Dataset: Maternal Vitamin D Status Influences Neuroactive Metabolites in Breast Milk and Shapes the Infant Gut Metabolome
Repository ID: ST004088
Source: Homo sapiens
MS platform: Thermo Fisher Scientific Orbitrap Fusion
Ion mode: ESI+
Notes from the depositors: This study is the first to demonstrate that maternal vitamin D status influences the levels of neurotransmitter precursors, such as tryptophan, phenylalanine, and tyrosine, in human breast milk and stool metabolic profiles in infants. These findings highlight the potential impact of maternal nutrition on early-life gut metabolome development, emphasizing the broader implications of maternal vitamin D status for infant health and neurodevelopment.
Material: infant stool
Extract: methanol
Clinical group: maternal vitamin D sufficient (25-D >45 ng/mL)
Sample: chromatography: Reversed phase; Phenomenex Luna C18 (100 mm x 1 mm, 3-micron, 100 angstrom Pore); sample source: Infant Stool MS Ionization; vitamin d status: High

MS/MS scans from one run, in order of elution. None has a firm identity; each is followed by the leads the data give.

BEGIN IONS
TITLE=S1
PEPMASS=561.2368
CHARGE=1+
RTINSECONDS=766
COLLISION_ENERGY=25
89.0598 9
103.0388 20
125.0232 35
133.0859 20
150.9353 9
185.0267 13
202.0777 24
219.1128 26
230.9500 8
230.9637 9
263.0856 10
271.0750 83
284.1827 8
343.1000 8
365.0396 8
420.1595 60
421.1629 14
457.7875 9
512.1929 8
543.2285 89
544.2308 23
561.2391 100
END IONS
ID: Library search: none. Formula: undetermined. Low-mass fragments fit 133.0859 C6H13O3+, 125.0232 C6H5O3+, 103.0388 C4H7O3+, 89.0598 C4H9O2+. Possible markers: 133.0859 (polyethylene glycol unit).

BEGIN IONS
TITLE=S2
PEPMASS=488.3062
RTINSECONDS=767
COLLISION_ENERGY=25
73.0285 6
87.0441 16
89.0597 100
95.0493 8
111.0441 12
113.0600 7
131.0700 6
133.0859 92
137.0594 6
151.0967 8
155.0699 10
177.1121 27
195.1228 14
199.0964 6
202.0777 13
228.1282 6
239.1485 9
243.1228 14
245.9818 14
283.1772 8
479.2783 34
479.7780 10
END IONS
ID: Ion formula probably C21H46NO11+. The spectrum may be mixed.
Fragment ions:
- m/z 243.1228 C12H19O5+
- m/z 239.1485 C10H23O6+
- m/z 199.0964 C10H15O4+
- m/z 195.1228 C8H19O5+
- m/z 177.1121 C8H17O4+
- m/z 155.0699 C8H11O3+
- m/z 151.0967 C6H15O4+
- m/z 137.0594 C8H9O2+
- m/z 133.0859 C6H13O3+
- m/z 131.0700 C6H11O3+
- m/z 113.0600 C6H9O2+
- m/z 111.0441 C6H7O2+
- m/z 95.0493 C6H7O+
- m/z 89.0597 C4H9O2+
- m/z 87.0441 C4H7O2+
- m/z 73.0285 C3H5O2+

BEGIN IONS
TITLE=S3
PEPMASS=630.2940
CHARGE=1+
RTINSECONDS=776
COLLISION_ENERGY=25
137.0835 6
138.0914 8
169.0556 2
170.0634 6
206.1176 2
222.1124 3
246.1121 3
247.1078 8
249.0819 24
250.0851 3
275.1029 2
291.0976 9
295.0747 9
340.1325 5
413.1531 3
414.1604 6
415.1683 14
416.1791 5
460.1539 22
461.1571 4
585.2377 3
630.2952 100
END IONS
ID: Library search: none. Ranked ion formulas (unconfirmed): C37H42F2N3O2S+ 0.41. Losses from the precursor: C2H7N to 585.2377. Low-mass fragments fit 138.0914 C8H12NO+.

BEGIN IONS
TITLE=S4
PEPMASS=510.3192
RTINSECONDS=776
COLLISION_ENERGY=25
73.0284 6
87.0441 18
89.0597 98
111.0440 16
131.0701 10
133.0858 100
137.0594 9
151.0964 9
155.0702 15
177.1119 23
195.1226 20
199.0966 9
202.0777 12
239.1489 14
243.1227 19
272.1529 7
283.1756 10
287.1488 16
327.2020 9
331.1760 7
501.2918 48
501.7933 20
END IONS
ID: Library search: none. Formula: undetermined. Low-mass fragments fit 155.0702 C8H11O3+, 151.0964 C6H15O4+, 133.0858 C6H13O3+, 131.0701 C6H11O3+, 111.0440 C6H7O2+, 89.0597 C4H9O2+, 87.0441 C4H7O2+, 73.0284 C3H5O2+. Possible markers: 133.0858 (polyethylene glycol unit), 89.0597 (polyethylene glycol unit). The spectrum may be mixed.

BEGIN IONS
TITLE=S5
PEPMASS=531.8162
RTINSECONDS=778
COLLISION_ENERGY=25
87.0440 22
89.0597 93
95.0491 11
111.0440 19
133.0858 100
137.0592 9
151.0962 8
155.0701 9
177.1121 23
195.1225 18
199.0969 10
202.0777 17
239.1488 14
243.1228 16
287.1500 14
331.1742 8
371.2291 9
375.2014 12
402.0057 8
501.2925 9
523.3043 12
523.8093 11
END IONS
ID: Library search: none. Formula: undetermined. Low-mass fragments fit 155.0701 C8H11O3+, 133.0858 C6H13O3+, 111.0440 C6H7O2+, 95.0491 C6H7O+, 89.0597 C4H9O2+, 87.0440 C4H7O2+. Possible markers: 133.0858 (polyethylene glycol unit), 89.0597 (polyethylene glycol unit). The spectrum may be mixed.

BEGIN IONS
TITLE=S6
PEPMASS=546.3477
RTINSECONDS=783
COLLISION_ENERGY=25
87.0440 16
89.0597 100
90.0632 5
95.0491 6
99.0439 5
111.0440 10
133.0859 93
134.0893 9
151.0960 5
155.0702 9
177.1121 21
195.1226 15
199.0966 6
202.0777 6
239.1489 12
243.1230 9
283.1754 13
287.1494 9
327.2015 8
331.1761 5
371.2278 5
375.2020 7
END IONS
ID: Ion formula probably C24H52NO12+. The spectrum may be mixed.
Fragment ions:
- m/z 371.2278 C16H35O9+ (loss of C8H17NO3)
- m/z 327.2015 C14H31O8+
- m/z 287.1494 C14H23O6+
- m/z 283.1754 C12H27O7+
- m/z 243.1230 C12H19O5+
- m/z 239.1489 C10H23O6+
- m/z 199.0966 C10H15O4+
- m/z 195.1226 C8H19O5+
- m/z 177.1121 C8H17O4+
- m/z 155.0702 C8H11O3+
- m/z 151.0960 C6H15O4+
- m/z 133.0859 C6H13O3+
- m/z 111.0440 C6H7O2+
- m/z 99.0439 C5H7O2+
- m/z 95.0491 C6H7O+
- m/z 89.0597 C4H9O2+
- m/z 87.0440 C4H7O2+

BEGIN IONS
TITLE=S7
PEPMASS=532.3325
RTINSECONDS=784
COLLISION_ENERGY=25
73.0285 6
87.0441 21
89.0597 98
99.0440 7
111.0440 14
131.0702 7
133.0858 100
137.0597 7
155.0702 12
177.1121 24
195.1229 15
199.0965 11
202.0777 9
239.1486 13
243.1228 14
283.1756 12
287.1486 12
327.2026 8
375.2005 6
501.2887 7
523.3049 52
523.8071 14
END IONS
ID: Ion formula probably C23H50NO12+. The spectrum may be mixed.
Fragment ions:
- m/z 501.2887 C22H45O12+ (loss of CH5N)
- m/z 287.1486 C14H23O6+
- m/z 283.1756 C12H27O7+
- m/z 243.1228 C12H19O5+
- m/z 239.1486 C10H23O6+
- m/z 199.0965 C10H15O4+
- m/z 195.1229 C8H19O5+
- m/z 177.1121 C8H17O4+
- m/z 155.0702 C8H11O3+
- m/z 137.0597 C8H9O2+
- m/z 133.0858 C6H13O3+
- m/z 131.0702 C6H11O3+
- m/z 111.0440 C6H7O2+
- m/z 99.0440 C5H7O2+
- m/z 89.0597 C4H9O2+
- m/z 87.0441 C4H7O2+
- m/z 73.0285 C3H5O2+

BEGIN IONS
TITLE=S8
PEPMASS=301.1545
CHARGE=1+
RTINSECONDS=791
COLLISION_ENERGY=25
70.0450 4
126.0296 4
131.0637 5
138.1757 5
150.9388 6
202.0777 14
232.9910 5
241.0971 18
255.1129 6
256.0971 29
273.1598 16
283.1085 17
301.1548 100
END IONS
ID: Ion formula probably C17H21N2O3+.
Fragment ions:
- m/z 301.1548 C17H21N2O3+ (precursor)
- m/z 273.1598 C16H21N2O2+ (loss of CO)
- m/z 256.0971 C15H14NO3+ (loss of C2H7N)
- m/z 255.1129 C15H15N2O2+ (loss of C2H6O)
- m/z 241.0971 C14H13N2O2+ (loss of C3H8O)

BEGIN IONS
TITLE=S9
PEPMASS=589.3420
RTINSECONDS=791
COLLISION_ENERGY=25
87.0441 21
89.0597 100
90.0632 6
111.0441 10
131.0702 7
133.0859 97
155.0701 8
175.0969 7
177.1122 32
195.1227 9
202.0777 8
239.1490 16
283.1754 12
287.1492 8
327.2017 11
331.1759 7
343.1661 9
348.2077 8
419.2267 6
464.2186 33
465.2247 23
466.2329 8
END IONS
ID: Likely multiply charged ion. Another ion of the same compound would help confirm this.

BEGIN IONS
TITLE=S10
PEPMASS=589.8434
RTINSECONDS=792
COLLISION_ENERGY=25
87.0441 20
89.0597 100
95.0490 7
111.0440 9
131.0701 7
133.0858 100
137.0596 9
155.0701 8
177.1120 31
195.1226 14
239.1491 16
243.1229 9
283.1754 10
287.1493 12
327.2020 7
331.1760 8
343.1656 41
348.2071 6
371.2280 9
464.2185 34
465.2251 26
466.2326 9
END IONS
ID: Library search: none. Formula: undetermined. Low-mass fragments fit 155.0701 C8H11O3+, 133.0858 C6H13O3+, 131.0701 C6H11O3+, 111.0440 C6H7O2+, 95.0490 C6H7O+, 89.0597 C4H9O2+, 87.0441 C4H7O2+. Possible markers: 133.0858 (polyethylene glycol unit), 89.0597 (polyethylene glycol unit). The spectrum may be mixed.

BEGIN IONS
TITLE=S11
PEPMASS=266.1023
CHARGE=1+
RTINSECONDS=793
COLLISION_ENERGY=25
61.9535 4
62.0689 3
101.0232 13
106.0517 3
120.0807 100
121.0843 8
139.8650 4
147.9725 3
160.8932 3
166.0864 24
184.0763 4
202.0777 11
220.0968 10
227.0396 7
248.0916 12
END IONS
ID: Tentatively N-succinyl-phenylalanine, O=C(O)CCC(=O)NC(Cc1ccccc1)C(=O)O (C13H15NO5, [M+H]+). Class: Carboxylic acids and derivatives.
Fragment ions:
- m/z 248.0916 C13H14NO4+ (loss of H2O)
- m/z 220.0968 C12H14NO3+ (loss of CH2O2)
- m/z 166.0864 C9H12NO2+ (loss of C4H4O3)
- m/z 120.0807 C8H10N+ (loss of C5H6O5)
- m/z 101.0232 C4H5O3+ (loss of C9H11NO2)
Ranked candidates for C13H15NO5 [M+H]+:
- N-succinyl-phenylalanine, O=C(O)CCC(=O)NC(Cc1ccccc1)C(=O)O: 0.61
- not listed: 0.39

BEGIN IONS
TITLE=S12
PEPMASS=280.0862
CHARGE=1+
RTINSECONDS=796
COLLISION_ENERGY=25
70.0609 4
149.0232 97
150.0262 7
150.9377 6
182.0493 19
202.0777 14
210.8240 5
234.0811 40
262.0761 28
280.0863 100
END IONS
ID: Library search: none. Formula: undetermined. Losses from the precursor: H2O to 262.0761, CH2O2 to 234.0811.

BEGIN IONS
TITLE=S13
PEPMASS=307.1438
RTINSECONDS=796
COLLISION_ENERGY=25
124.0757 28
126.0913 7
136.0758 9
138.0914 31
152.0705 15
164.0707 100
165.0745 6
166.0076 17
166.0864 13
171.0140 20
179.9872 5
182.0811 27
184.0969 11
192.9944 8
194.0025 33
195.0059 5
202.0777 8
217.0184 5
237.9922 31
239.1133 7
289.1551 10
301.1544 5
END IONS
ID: Ion formula probably C19H19N2O2+. The spectrum may be mixed.
Fragment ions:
- m/z 166.0864 C9H12NO2+ (loss of C10H7N)
- m/z 164.0707 C9H10NO2+ (loss of C10H9N)
- m/z 152.0705 C8H10NO2+ (loss of C11H9N)
- m/z 138.0914 C8H12NO+ (loss of C11H7NO)
- m/z 136.0758 C8H10NO+ (loss of C11H9NO)
- m/z 126.0913 C7H12NO+ (loss of C12H7NO)
- m/z 124.0757 C7H10NO+ (loss of C12H9NO)

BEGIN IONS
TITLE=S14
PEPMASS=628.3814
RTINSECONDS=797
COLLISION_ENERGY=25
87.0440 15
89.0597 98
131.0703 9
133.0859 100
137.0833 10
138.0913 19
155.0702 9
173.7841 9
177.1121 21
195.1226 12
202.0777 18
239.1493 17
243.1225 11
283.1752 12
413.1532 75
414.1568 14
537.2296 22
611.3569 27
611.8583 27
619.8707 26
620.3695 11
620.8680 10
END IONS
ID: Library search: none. Formula: undetermined. Low-mass fragments fit 155.0702 C8H11O3+, 138.0913 C8H12NO+, 133.0859 C6H13O3+, 131.0703 C6H11O3+, 89.0597 C4H9O2+, 87.0440 C4H7O2+. Possible markers: 133.0859 (polyethylene glycol unit), 89.0597 (polyethylene glycol unit). The spectrum may be mixed.

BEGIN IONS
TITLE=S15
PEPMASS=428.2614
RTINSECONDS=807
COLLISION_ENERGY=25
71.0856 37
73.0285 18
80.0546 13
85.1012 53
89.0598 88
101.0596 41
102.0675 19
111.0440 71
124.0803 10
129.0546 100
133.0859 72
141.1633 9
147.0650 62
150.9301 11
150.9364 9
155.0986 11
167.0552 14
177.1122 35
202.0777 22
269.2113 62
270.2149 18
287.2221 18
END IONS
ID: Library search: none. Ranked ion formulas (unconfirmed): C20H39NNaO7+ 0.15. Low-mass fragments fit 147.0650 C6H11O4+, 141.1633 C10H21+, 133.0859 C6H13O3+, 129.0546 C6H9O3+, 111.0440 C6H7O2+, 101.0596 C5H9O2+, 89.0598 C4H9O2+, 85.1012 C6H13+, 73.0285 C3H5O2+, 71.0856 C5H11+. Possible markers: 133.0859 (polyethylene glycol unit), 89.0598 (polyethylene glycol unit).

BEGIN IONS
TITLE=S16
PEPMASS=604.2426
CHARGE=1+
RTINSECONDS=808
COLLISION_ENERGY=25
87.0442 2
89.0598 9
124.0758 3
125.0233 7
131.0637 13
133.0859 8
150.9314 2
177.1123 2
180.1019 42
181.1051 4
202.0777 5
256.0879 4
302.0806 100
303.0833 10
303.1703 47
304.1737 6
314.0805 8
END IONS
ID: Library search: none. Ranked ion formulas (unconfirmed): C31H37F3N3O4S+ 0.32. Low-mass fragments fit 133.0859 C6H13O3+, 125.0233 C6H5O3+, 89.0598 C4H9O2+.

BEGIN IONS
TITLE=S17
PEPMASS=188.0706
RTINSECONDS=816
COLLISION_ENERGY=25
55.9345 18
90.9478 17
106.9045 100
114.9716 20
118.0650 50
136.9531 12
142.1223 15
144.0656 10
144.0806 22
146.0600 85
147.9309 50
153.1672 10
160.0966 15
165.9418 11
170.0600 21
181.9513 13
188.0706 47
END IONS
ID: Composition C11H10NO2+; not identified further. Much of the strong signal is not assigned to this ion.

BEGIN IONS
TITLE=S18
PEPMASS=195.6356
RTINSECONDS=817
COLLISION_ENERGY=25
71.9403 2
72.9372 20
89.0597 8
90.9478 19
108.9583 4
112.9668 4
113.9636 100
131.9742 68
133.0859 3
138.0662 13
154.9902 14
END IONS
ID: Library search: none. Formula: undetermined. The spectrum may be mixed.

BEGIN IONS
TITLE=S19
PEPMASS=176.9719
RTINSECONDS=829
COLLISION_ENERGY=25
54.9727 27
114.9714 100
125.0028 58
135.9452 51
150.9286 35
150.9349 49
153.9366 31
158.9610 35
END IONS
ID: Likely inorganic or metal-containing ion.

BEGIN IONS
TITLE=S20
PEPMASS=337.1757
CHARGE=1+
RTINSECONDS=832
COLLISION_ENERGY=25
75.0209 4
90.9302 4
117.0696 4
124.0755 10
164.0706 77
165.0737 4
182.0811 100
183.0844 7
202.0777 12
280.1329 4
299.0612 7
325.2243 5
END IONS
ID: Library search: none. Ranked ion formulas (unconfirmed): C17H25N2O5+ 0.74. If right, neutral C17H24N2O5, [M+H]+. If C17H25N2O5+: fragments: 182.0811 C9H12NO3+, 164.0706 C9H10NO2+, 124.0755 C7H10NO+, 117.0696 C9H9+.

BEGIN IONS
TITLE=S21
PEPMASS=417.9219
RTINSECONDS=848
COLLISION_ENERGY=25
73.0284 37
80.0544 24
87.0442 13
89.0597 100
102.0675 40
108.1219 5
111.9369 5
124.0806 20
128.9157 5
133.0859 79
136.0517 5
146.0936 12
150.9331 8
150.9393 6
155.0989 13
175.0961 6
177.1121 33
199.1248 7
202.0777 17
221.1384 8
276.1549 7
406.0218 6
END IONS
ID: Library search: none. Formula: undetermined. Low-mass fragments fit 133.0859 C6H13O3+, 89.0597 C4H9O2+, 87.0442 C4H7O2+, 73.0284 C3H5O2+. Possible markers: 133.0859 (polyethylene glycol unit), 89.0597 (polyethylene glycol unit). The spectrum may be mixed.

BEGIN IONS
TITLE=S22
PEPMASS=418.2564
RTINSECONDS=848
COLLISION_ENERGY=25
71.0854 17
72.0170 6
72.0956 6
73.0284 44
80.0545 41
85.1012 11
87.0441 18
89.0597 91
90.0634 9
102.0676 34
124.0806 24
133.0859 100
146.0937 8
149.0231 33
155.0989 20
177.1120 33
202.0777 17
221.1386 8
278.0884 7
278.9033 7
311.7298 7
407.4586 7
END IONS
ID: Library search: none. Formula: undetermined. Low-mass fragments fit 133.0859 C6H13O3+, 89.0597 C4H9O2+, 87.0441 C4H7O2+, 85.1012 C6H13+, 73.0284 C3H5O2+, 71.0854 C5H11+. Possible markers: 133.0859 (polyethylene glycol unit), 89.0597 (polyethylene glycol unit). The spectrum may be mixed.
